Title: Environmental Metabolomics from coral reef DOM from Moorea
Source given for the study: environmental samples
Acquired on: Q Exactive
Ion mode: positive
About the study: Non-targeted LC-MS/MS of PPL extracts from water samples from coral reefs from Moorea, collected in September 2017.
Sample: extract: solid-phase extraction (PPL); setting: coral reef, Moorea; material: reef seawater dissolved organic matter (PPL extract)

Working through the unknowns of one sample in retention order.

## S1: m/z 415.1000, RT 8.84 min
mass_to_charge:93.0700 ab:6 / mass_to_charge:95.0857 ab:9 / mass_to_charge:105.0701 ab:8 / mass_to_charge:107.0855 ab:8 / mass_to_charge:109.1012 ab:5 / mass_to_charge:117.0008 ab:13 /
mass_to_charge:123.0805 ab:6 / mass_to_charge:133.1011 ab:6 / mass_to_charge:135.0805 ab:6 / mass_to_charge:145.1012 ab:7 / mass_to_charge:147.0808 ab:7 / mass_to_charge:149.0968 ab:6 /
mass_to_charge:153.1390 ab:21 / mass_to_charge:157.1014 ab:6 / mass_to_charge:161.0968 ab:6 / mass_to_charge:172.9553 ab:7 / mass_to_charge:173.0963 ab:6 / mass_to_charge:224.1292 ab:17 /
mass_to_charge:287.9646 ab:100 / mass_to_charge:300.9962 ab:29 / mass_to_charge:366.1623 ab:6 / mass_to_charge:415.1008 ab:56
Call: Low-mass fragments fit 157.1014 C12H13+, 153.1390 C9H17N2+, 145.1012 C11H13+, 135.0805 C9H11O+, 133.1011 C10H13+, 123.0805 C8H11O+, 109.1012 C8H13+, 107.0855 C8H11+, 105.0701 C8H9+, 95.0857 C7H11+, 93.0700 C7H9+.

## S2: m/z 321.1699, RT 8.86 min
mass_to_charge:107.0856 ab:12 annotation:C8H11+ / mass_to_charge:119.0857 ab:13 annotation:C9H11+ / mass_to_charge:145.1011 ab:11 annotation:C11H13+ / mass_to_charge:157.1013 ab:13 annotation:C12H13+ / mass_to_charge:159.1172 ab:11 annotation:C12H15+ / mass_to_charge:161.0966 ab:11 annotation:C11H13O+ /
mass_to_charge:169.1014 ab:14 annotation:C13H13+ / mass_to_charge:173.0962 ab:12 annotation:C12H13O+ / mass_to_charge:173.1324 ab:12 annotation:C13H17+ / mass_to_charge:187.1120 ab:15 annotation:C13H15O+ / mass_to_charge:201.1279 ab:12 annotation:C14H17O+ / mass_to_charge:215.1070 ab:15 annotation:C14H15O2+ /
mass_to_charge:215.1434 ab:11 annotation:C15H19O+ / mass_to_charge:229.1219 ab:19 annotation:C15H17O2+ / mass_to_charge:237.1024 ab:100 / mass_to_charge:243.1384 ab:18 annotation:C16H19O2+ / mass_to_charge:261.1487 ab:17 annotation:C16H21O3+ / mass_to_charge:275.1645 ab:11 annotation:C17H23O3+ /
mass_to_charge:289.1432 ab:24 annotation:C17H21O4+ / mass_to_charge:303.1590 ab:12 annotation:C18H23O4+ / mass_to_charge:303.1906 ab:12 / mass_to_charge:321.1688 ab:55 annotation:C18H25O5+ (precursor)
Call: Ion formula C18H25O5+; adduct and structure open.

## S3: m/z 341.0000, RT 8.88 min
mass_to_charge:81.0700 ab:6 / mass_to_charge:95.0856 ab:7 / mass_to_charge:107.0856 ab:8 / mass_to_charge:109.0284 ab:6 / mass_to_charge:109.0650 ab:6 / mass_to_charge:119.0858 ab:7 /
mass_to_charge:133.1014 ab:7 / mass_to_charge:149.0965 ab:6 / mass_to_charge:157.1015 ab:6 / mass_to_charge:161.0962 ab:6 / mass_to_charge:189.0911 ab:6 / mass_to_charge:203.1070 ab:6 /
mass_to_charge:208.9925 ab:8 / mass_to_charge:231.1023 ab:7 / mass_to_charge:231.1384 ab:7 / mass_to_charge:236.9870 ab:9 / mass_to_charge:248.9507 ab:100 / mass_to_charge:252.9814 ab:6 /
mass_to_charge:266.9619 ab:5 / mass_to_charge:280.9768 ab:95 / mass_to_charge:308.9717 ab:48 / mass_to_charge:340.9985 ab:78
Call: Low-mass fragments fit 133.1014 C10H13+, 119.0858 C9H11+, 109.0650 C7H9O+, 109.0284 C6H5O2+, 107.0856 C8H11+, 95.0856 C7H11+, 81.0700 C6H9+.

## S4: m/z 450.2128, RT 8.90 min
mass_to_charge:83.0493 ab:4 annotation:C5H7O+ / mass_to_charge:101.0599 ab:8 annotation:C5H9O2+ / mass_to_charge:103.0391 ab:6 annotation:C4H7O3+ / mass_to_charge:107.0492 ab:3 / mass_to_charge:111.0442 ab:29 annotation:C6H7O2+ / mass_to_charge:115.0756 ab:6 annotation:C6H11O2+ /
mass_to_charge:129.0548 ab:17 annotation:C6H9O3+ / mass_to_charge:135.0806 ab:25 annotation:C9H11O+ / mass_to_charge:143.0705 ab:13 annotation:C7H11O3+ / mass_to_charge:147.0653 ab:6 annotation:C6H11O4+ / mass_to_charge:161.0813 ab:10 annotation:C7H13O4+ / mass_to_charge:183.1023 ab:3 /
mass_to_charge:201.1123 ab:42 annotation:C10H17O4+ / mass_to_charge:215.1282 ab:100 annotation:C11H19O4+ / mass_to_charge:233.1387 ab:2 / mass_to_charge:237.1125 ab:92 annotation:C13H17O4+ / mass_to_charge:273.1699 ab:24 annotation:C14H25O5+ / mass_to_charge:401.2153 ab:3
Call: Tentatively CC(C)(c1ccc(OCC(O)COC=O)cc1)c1ccc(OCC(O)COC=O)cc1 or a related isomer (C23H28O8, [M+NH4]+).
Ranked candidates for C23H28O8 [M+NH4]+: CC(C)(c1ccc(OCC(O)COC=O)cc1)c1ccc(OCC(O)COC=O)cc1 (0.16); something else (0.84)

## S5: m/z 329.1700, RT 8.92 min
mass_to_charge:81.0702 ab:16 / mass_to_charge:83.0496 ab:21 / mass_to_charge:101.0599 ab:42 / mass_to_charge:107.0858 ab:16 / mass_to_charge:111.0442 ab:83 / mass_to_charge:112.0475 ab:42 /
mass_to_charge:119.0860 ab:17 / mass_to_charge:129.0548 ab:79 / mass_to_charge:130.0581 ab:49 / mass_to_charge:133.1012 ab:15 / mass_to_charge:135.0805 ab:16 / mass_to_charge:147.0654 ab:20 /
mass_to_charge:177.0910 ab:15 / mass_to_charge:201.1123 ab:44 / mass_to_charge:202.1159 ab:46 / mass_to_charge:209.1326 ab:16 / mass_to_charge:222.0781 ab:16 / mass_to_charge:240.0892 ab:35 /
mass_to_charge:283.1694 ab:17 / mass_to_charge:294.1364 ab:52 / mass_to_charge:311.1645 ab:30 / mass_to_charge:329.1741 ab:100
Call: Low-mass fragments fit 147.0654 C6H11O4+, 135.0805 C9H11O+, 133.1012 C10H13+, 129.0548 C6H9O3+, 119.0860 C9H11+, 111.0442 C6H7O2+, 107.0858 C8H11+, 101.0599 C5H9O2+, 83.0496 C5H7O+, 81.0702 C6H9+.

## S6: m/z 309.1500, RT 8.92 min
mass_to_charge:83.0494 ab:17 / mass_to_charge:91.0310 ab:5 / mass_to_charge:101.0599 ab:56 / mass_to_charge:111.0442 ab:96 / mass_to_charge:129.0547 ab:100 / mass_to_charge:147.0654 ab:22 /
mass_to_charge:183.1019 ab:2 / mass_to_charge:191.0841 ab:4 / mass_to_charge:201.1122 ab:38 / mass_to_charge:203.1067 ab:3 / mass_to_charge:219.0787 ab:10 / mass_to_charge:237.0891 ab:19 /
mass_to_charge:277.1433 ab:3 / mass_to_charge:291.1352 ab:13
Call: Low-mass fragments fit 147.0654 C6H11O4+, 129.0547 C6H9O3+, 111.0442 C6H7O2+, 101.0599 C5H9O2+, 83.0494 C5H7O+.

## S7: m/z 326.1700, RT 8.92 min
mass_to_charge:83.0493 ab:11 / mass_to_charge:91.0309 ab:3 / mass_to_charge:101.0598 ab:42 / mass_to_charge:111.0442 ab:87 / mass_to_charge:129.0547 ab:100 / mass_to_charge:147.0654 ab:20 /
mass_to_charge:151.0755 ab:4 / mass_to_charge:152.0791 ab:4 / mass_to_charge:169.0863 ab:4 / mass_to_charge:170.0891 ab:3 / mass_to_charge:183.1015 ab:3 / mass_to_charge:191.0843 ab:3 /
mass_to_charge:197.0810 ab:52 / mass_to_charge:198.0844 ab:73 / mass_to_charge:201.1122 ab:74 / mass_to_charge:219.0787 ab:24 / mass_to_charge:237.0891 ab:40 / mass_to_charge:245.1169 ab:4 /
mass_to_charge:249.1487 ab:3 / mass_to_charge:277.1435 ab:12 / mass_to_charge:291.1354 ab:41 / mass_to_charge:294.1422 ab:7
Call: Low-mass fragments fit 147.0654 C6H11O4+, 129.0547 C6H9O3+, 111.0442 C6H7O2+, 101.0598 C5H9O2+, 83.0493 C5H7O+.

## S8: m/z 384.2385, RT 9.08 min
mass_to_charge:87.0443 ab:17 annotation:C4H7O2+ / mass_to_charge:101.0599 ab:13 annotation:C5H9O2+ / mass_to_charge:115.0755 ab:68 annotation:C6H11O2+ / mass_to_charge:161.0600 ab:28 annotation:C10H9O2+ / mass_to_charge:217.1228 ab:100 / mass_to_charge:261.1487 ab:5 /
mass_to_charge:349.2009 ab:2
Call: Ion formula probably C20H34NO6+. Another ion of the same compound would help confirm this.
